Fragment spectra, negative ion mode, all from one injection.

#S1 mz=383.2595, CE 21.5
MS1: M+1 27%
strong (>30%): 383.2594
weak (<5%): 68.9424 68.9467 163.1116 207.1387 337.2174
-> Composition C25H35O3-; not identified further. A better scan would help confirm this. Elutes at 29.4 min.

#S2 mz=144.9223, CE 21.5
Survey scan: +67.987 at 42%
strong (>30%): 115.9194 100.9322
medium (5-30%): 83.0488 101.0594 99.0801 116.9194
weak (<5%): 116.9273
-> Reads as inorganic or metal-containing ion. (p = 0.80). Elutes at 29.4 min.

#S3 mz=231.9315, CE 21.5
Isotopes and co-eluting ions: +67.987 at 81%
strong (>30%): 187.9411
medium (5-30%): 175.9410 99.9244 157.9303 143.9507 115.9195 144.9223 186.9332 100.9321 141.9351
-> Reads as inorganic or metal-containing ion. (p = 0.80). Elutes at 29.4 min.

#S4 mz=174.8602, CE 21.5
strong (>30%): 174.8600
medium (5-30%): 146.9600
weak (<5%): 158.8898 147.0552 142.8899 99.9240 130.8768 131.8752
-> Reads as inorganic or metal-containing ion. (p = 0.80) The spectrum may be mixed. Elutes at 29.4 min.

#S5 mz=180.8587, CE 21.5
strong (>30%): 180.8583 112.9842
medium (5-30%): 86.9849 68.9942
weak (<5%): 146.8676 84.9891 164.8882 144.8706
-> Reads as inorganic or metal-containing ion. (p = 0.80) The spectrum may be mixed. Elutes at 29.4 min.

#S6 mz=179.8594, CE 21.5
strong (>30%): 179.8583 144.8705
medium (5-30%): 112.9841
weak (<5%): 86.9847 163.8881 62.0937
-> Reads as inorganic or metal-containing ion. (p = 0.80) The spectrum may be mixed. Elutes at 29.4 min.

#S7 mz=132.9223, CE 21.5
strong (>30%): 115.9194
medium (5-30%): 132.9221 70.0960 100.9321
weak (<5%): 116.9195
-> Reads as inorganic or metal-containing ion. A better scan would help confirm this. (p = 0.77). Elutes at 29.4 min.

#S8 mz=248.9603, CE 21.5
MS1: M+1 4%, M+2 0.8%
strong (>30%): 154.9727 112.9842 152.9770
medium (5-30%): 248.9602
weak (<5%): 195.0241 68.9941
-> Reads as inorganic or metal-containing ion. (p = 0.80). Elutes at 29.4 min.

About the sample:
Species: Solanum lycopersicum
Mass spectrometer: Thermo Q Exactive Plus Orbitrap
Extract: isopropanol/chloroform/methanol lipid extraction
Strain: Moneymaker
Material: roots
Method: C30 reversed phase, negative mode
Treatment: hypoxia (48 h waterlogging)
Sample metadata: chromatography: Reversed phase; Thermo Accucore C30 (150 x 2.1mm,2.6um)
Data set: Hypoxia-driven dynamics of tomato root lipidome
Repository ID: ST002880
